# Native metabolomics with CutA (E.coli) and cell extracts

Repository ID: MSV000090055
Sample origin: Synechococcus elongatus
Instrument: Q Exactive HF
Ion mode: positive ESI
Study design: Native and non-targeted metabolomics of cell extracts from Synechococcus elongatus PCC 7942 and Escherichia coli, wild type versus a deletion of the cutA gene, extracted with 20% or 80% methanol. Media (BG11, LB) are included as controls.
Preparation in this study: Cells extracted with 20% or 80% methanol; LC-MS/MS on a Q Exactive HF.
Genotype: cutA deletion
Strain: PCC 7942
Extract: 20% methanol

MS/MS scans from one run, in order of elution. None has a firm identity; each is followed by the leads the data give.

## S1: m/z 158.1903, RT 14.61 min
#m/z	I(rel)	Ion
158.1902	1.00	C10H24N+ precursor
116.1074	0.01
113.0960	0.03
113.0597	0.06
102.0917	0.48
85.1016	0.09	C6H13+ (C4H11N lost)
72.0813	0.06	C4H10N+ (C6H14 lost)
71.0861	0.17	C5H11+ (C5H13N lost)
58.0658	0.05	C3H8N+
57.0705	0.34	C4H9+
Best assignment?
Likely formula C10H23N ([M+H]+, ion C10H24N+). Class: Organonitrogen compounds. (p = 1.00).
Chance of each structure for C10H23N [M+H]+: Decylamine, CCCCCCCCCCN (0.20); N-methylnonan-1-amine, CCCCCCCCCNC (0.04); something else (0.76)

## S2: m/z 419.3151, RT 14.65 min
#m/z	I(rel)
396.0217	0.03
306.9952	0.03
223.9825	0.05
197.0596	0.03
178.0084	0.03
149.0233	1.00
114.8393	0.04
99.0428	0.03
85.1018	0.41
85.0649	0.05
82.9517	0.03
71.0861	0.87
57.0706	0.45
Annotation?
Fragments with one fitting formula: 85.1018 C6H13+, 71.0861 C5H11+.

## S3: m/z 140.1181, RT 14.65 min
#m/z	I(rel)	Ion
123.0920	0.03
99.0920	0.23	C5H11N2+ (C2H3N lost)
98.0970	0.04
98.0718	0.03
97.0653	0.18
82.0657	0.23	C5H8N+ (C2H6N2 lost)
69.0341	0.19
59.0611	0.12	C2H7N2+ (C5H7N lost)
58.0658	1.00	C3H8N+ (C4H6N2 lost)
Which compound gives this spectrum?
Likely formula C7H13N3 ([M+H]+, ion C7H14N3+). (p = 0.72)

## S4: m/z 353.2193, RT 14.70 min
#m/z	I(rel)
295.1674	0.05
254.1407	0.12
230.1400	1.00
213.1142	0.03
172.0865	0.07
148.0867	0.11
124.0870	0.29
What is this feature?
Fragments with one fitting formula: 148.0867 C8H10N3+, 124.0870 C6H10N3+.

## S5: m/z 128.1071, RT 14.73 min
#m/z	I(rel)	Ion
128.1071	0.76	C7H14NO+ precursor
83.0860	0.41	C6H11+ (CH3NO lost)
72.0813	0.33	C4H10N+ (C3H4O lost)
58.0658	1.00	C3H8N+ (C4H6O lost)
58.0294	0.11	C2H4NO+ (C5H10 lost)
57.0705	0.06	C4H9+ (C3H5NO lost)
55.0549	0.26	C4H7+ (C3H7NO lost)
What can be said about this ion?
Likely formula C7H13NO ([M+H]+, ion C7H14NO+). (p = 0.73)

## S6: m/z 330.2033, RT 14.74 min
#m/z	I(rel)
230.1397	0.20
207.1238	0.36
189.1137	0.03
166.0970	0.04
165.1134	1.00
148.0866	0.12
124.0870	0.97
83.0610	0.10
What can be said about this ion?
Fragments with one fitting formula: 165.1134 C8H13N4+, 124.0870 C6H10N3+, 83.0610 C4H7N2+. Formula candidates: C16H24N7O+, score 0.16.

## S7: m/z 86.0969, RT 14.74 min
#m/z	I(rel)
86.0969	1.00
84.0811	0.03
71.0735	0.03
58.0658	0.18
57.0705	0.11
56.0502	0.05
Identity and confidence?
Precursor loses C2H4 to 58.0658. Fragments with one fitting formula: 84.0811 C5H10N+.

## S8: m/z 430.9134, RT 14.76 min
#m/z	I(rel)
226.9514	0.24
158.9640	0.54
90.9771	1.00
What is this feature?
Probably not a sample metabolite as such: salt cluster ion, C6H6O12Na7+. (p = 0.84)

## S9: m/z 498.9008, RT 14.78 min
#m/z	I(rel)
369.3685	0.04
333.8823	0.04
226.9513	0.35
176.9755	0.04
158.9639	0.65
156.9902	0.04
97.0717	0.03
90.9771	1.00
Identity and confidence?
Probably not a sample metabolite as such: salt cluster ion, C7H3O10F6Na6+. (p = 0.96)

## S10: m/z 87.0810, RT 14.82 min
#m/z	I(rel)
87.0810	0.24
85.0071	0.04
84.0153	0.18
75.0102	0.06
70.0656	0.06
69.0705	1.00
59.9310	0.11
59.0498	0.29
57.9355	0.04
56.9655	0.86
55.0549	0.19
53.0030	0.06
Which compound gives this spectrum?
Precursor loses H2O to 69.0705, C2H4 to 59.0498, CH4O to 55.0549. Fragments with one fitting formula: 69.0705 C5H9+.

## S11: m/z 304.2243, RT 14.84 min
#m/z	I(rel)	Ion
181.1447	0.16	C9H17N4+
124.0871	0.15	C6H10N3+
58.0658	1.00	C3H8N+
Annotation?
Likely formula C15H25N7 ([M+H]+, ion C15H26N7+). (p = 0.78)

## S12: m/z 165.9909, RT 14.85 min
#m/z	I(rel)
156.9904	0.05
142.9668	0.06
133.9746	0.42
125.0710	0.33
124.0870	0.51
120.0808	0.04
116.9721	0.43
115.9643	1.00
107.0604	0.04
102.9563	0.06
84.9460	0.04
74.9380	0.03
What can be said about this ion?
Likely inorganic or metal-containing ion. (p = 0.80)

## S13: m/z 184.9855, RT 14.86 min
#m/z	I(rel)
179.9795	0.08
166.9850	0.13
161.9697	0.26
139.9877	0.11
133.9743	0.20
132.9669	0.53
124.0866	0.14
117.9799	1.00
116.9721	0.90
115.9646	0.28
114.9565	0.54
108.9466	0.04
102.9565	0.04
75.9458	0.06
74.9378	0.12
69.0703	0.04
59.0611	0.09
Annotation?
Likely inorganic or metal-containing ion. (p = 0.80)

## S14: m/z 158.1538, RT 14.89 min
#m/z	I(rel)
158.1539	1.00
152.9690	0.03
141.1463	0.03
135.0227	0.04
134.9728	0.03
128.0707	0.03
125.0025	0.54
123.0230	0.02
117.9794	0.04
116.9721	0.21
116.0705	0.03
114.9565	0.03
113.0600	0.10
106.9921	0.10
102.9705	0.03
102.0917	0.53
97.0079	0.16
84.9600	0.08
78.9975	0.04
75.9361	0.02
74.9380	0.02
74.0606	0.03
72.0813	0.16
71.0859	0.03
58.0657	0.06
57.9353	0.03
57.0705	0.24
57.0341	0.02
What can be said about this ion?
Likely formula C9H19NO ([M+H]+, ion C9H20NO+).

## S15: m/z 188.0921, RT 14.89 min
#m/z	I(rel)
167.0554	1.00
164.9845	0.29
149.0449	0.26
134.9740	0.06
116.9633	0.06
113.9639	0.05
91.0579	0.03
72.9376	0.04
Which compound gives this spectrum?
Likely siloxane background ion. (p = 0.95)

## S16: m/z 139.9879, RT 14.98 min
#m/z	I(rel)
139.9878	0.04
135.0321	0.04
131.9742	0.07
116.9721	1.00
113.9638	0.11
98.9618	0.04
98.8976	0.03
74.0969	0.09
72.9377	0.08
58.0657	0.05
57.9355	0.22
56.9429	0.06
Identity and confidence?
Likely inorganic or metal-containing ion. (p = 0.80)

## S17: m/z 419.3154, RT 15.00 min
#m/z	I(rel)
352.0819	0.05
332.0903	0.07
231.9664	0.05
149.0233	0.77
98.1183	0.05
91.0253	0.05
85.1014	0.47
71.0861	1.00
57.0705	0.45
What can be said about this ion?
Formula candidates: C26H43O4+, score 0.84. Top candidate: [M+H]+ of C26H42O4. Under C26H43O4+: peaks explained: 149.0233 C8H5O3+, 85.1014 C6H13+, 71.0861 C5H11+, 57.0705 C4H9+. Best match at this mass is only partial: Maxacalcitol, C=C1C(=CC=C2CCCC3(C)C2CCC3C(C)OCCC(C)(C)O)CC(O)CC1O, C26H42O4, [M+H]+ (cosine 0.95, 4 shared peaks).

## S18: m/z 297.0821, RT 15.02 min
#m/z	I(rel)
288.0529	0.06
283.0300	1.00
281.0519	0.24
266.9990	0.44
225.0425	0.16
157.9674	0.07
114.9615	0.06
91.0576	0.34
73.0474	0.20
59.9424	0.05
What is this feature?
Probably not a sample metabolite as such: iron adduct ion, FeC10H25O4S+. (p = 0.68)

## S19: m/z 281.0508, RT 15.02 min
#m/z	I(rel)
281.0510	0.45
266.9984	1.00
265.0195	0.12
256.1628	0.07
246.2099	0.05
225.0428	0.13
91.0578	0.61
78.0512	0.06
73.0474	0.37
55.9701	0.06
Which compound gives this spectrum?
Likely siloxane background ion. (p = 0.95)
